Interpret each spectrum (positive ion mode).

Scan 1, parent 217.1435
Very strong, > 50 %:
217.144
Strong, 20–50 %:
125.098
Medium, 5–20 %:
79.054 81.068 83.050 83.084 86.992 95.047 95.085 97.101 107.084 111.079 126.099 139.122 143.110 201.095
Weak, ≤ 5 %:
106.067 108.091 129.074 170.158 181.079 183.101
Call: Composition C11H21O4+; not identified further. Elutes at 2.9 min.

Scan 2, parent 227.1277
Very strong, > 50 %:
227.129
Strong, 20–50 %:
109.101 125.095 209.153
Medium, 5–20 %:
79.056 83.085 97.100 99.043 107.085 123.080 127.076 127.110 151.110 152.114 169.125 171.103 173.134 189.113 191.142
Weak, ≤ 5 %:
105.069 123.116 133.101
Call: Tentative composition C12H19O4+. This scan alone may not settle the call. Elutes at 2.9 min.

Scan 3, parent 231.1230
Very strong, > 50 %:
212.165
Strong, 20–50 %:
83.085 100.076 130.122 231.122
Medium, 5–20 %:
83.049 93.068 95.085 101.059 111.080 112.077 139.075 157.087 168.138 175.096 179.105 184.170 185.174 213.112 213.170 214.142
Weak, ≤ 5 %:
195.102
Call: Tentative composition C11H19O5+. This scan alone may not settle the call. Elutes at 2.8 min.

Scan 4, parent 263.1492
Very strong, > 50 %:
125.095 [C8H13O+] 189.112 [C9H17O4+ (loss of C3H6O2)] 209.153 227.128 [C12H19O4+ (loss of 2 H2O)] 227.164 245.138 [C12H21O5+ (loss of H2O)]
Strong, 20–50 %:
83.085 [C6H11+] 97.101 [C7H13+] 123.081 [C8H11O+] 127.112 [C8H15O+] 151.112 [C10H15O+] 171.102 [C9H15O3+ (loss of C3H8O3)] 218.153
Medium, 5–20 %:
81.069 [C6H9+] 99.044 [C5H7O2+] 109.101 [C8H13+] 121.066 191.142 210.157 228.133 228.167 246.141
Call: C12H23O6+; most likely C12H22O6 as [M+H]+. No structure assigned. Elutes at 3.0 min.

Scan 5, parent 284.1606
Very strong, > 50 %:
114.066 [C4H8N3O+]
Strong, 20–50 %:
284.161 [C13H22N3O4+ precursor]
Weak, ≤ 5 %:
84.081 86.070 [C3H8N3+] 86.097 91.054 115.068 123.082 124.101 131.067 140.079 143.074 151.109 165.140 167.068 193.170 [C12H21N2+ (loss of CHNO4)] 209.115 229.124 265.152 265.192 267.126 282.172
Call: Tentative composition C13H22N3O4+. This ion alone may not settle the call. Elutes at 2.8 min.

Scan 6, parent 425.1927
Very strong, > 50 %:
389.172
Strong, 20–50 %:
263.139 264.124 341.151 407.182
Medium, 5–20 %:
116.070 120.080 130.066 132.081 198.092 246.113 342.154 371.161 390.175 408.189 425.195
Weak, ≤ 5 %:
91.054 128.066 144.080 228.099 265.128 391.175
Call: C20H29N2O8+; most likely C20H28N2O8 as [M+H]+. No structure assigned. Elutes at 2.8 min.

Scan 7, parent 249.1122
Very strong, > 50 %:
249.113 [C14H17O4+ precursor]
Strong, 20–50 %:
159.079
Medium, 5–20 %:
91.052 115.053 [C9H7+] 116.061 128.061 [C10H8+•] 129.069 [C10H9+] 131.084 141.069 [C11H9+] 144.055 145.064 [C10H9O+] 155.059 157.066 170.074 171.043 [C11H7O2+ (loss of C3H10O2)] 171.084 187.077 203.070 [C12H11O3+ (loss of C2H6O)] 204.078 [C12H12O3+•] 231.101 [C14H15O3+ (loss of H2O)]
Weak, ≤ 5 %:
142.074 174.066 [C11H10O2+•]
Call: Composition C14H17O4+; not identified further. This scan alone may not settle the call. Elutes at 2.9 min.

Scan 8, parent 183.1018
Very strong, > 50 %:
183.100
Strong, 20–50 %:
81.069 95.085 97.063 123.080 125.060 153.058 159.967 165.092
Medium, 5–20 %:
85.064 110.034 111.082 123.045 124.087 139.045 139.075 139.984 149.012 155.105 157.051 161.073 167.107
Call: Composition C10H15O3+; not identified further. Elutes at 2.8 min.

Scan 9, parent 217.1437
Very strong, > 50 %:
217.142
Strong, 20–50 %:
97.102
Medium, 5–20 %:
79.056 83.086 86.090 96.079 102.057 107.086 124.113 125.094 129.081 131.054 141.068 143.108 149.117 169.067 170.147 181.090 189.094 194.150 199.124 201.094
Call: Tentative composition C11H21O4+. Elutes at 2.8 min.

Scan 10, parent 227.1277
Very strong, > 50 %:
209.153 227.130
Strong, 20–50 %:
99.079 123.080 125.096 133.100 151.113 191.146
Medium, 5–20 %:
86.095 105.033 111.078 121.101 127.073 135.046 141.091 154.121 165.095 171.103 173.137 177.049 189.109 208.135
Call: Small ions: 141.091 C8H13O2+, 125.096 C8H13O+, 123.080 C8H11O+, 121.101 C9H13+. No formula scored well. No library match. Elutes at 2.9 min.

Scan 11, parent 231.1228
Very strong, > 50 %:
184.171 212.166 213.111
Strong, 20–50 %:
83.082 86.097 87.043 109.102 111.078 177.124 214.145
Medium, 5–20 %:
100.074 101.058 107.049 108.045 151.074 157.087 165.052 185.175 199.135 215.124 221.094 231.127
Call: Losses from the precursor: H2O to 213.111. Small ions: 86.097 C5H12N+. No formula scored well. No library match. Elutes at 2.9 min.

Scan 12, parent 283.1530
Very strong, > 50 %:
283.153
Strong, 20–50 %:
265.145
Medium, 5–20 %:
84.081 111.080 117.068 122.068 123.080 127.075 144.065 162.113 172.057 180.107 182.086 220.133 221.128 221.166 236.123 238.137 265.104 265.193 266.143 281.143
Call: Small ions: 123.080 C8H11O+. No formula scored well. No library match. Elutes at 2.8 min.

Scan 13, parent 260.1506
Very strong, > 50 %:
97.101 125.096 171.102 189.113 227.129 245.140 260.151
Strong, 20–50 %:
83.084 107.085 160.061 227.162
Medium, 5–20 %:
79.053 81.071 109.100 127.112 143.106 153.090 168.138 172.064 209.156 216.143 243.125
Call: Small ions: 171.102 C9H15O3+, 168.138 C10H18NO+, 127.112 C8H15O+, 125.096 C8H13O+, 109.100 C8H13+, 107.085 C8H11+, 97.101 C7H13+, 79.053 C6H7+. No formula scored well. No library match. Elutes at 2.9 min.

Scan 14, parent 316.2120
Very strong, > 50 %:
102.092 [C5H12NO+] 149.059 [C9H9O2+] 316.213 [C16H30NO5+ precursor]
Strong, 20–50 %:
105.034 [C7H5O+] 123.118 194.058 197.082 209.082
Medium, 5–20 %:
81.070 [C6H9+] 84.080 [C5H10N+] 85.028 [C4H5O2+] 103.094 115.039 [C5H7O3+] 150.064 159.111 167.070 [C9H11O3+] 173.129 182.057 195.063 227.094 263.091 299.197
Call: Tentative composition C16H30NO5+. This scan alone may not settle the call. Elutes at 2.7 min.
Ranked candidates: 32% COC(=O)CCC(=O)OCCN1C(C)(C)CC(O)CC1(C)C as [M+H]+; 4% CCCCCC(=O)CCC1C(O)CC(=O)C1CCC(=O)O as [M+NH4]+; 3% C=C(CC(=O)OC)OOCCN1C(C)(C)CC(O)CC1(C)C as [M+H]+; 3% COC(=O)CCC(=O)OCCN1C(C)(C)CCC(O)C1(C)C as [M+H]+; 58% something else

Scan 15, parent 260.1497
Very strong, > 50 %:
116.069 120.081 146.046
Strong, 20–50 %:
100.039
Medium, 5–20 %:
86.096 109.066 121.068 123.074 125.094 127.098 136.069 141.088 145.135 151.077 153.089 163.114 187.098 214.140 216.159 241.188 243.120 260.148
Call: Composition C12H22NO5+; not identified further. This scan alone may not settle the call. Elutes at 2.8 min.

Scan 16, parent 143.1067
Very strong, > 50 %:
83.084 [C6H11+ (loss of C2H4O2)] 97.100 125.097 [C8H13O+ (loss of H2O)]
Strong, 20–50 %:
81.070 [C6H9+ (loss of C2H6O2)] 85.064 [C5H9O+ (loss of C3H6O)] 143.104
Medium, 5–20 %:
79.054 [C6H7+ (loss of C2H8O2)] 83.050 [C5H7O+ (loss of C3H8O)] 85.044 85.092 96.044 97.969 98.066 98.110 100.042 108.083 113.966 126.097 127.052 132.961 139.997 140.055
Call: Composition C8H15O2+; not identified further. This scan alone may not settle the call. Elutes at 2.9 min.
Ranked candidates for C8H14O2 [M+H]+: 22% CCCC1CCCC(=O)O1; 13% gamma-Octanolactone, CCCCC1CCC(=O)O1; 8% Cyclohexylacetic acid, O=C(O)CC1CCCCC1; 57% something else

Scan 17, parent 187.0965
Very strong, > 50 %:
123.081 151.076 [C9H11O2+ (loss of 2 H2O)] 169.086 [C9H13O3+ (loss of H2O)]
Strong, 20–50 %:
79.055 [C6H7+] 81.069 [C6H9+] 95.085 [C7H11+ (loss of C2H4O4)] 105.069 [C8H9+ (loss of CH6O4)] 141.091 [C8H13O2+ (loss of CH2O2)]
Medium, 5–20 %:
93.070 [C7H9+ (loss of C2H6O4)] 97.062 103.133 107.085 [C8H11+ (loss of CH4O4)] 113.963 119.072 125.090 142.095 142.123 145.076 161.982 171.095 172.106 185.110
Call: C9H15O4+; most likely C9H14O4 as [M+H]+. No structure assigned. Elutes at 2.8 min.

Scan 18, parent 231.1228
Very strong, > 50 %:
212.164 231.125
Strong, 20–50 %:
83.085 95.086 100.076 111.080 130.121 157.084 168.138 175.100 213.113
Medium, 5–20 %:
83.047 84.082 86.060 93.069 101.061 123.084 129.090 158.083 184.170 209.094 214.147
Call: Tentative composition C11H19O5+. This scan alone may not settle the call. Elutes at 2.8 min.

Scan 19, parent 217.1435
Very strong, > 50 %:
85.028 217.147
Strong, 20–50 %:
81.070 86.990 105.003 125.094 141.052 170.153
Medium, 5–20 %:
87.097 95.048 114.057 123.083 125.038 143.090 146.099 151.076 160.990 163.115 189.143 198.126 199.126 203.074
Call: Small ions: 85.028 C4H5O2+, 81.070 C6H9+. No formula scored well. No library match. Elutes at 2.9 min.

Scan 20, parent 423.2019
Very strong, > 50 %:
167.070 [C9H11O3+]
Medium, 5–20 %:
121.064 [C8H9O+] 161.059 [C10H9O2+] 163.075 [C10H11O2+] 168.075 193.085 [C11H13O3+] 233.116 [C14H17O3+] 249.114
Weak, ≤ 5 %:
122.037 123.044 [C7H7O2+] 129.069 131.049 133.064 137.060 145.064 151.038 151.077 177.092 181.086 [C10H13O3+] 201.089 237.115 421.243
Call: Tentatively 5,5'-Dimethoxysecoisolariciresinol, COc1cc(CC(CO)C(CO)Cc2cc(OC)c(O)c(OC)c2)cc(OC)c1O (C22H30O8, [M+H]+). Likely class: Dibenzylbutane lignans. Elutes at 2.9 min.
Ranked candidates for C22H30O8 [M+H]+: 54% 5,5'-Dimethoxysecoisolariciresinol, COc1cc(CC(CO)C(CO)Cc2cc(OC)c(O)c(OC)c2)cc(OC)c1O; 4% COc1cc(CC(O)C(O)CC(O)CCc2cc(OC)c(O)c(OC)c2)ccc1O; 42% something else

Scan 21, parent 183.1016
Very strong, > 50 %:
125.060 [C7H9O2+ (loss of C3H6O)] 165.091 [C10H13O2+ (loss of H2O)] 183.102 [C10H15O3+ precursor]
Strong, 20–50 %:
99.044 [C5H7O2+ (loss of C5H8O)] 137.097 [C9H13O+ (loss of CH2O2)] 153.056
Medium, 5–20 %:
93.069 [C7H9+ (loss of C3H6O3)] 95.084 [C7H11+ (loss of C3H4O3)] 97.065 [C6H9O+ (loss of C4H6O2)] 119.084 123.080 [C8H11O+ (loss of C2H4O2)] 127.078 141.090 [C8H13O2+ (loss of C2H2O)] 147.081 [C10H11O+ (loss of 2 H2O)] 154.064 155.106 [C9H15O2+ (loss of CO)]
Weak, ≤ 5 %:
81.069 [C6H9+] 109.102 111.081 [C7H11O+ (loss of C3H4O2)] 126.064 165.137 166.093
Call: C10H15O3+; most likely C10H14O3 as [M+H]+. No structure assigned. Elutes at 2.7 min.

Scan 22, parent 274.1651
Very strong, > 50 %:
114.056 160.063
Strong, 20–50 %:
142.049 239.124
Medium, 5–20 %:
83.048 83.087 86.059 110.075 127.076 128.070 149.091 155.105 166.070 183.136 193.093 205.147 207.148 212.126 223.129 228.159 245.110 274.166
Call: Tentative composition C13H24NO5+. This scan alone may not settle the call. Elutes at 2.8 min.

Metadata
Sample origin: Homo sapiens
MS platform: maXis
Material: stool
Extract: ethanol extraction
Recent antibiotic use: <6 months
Study: CMI - UVA Fecal Metabolomics 10.11.2018
Keywords: CMI, GNPS, Fecal, Metabolomics
Accession: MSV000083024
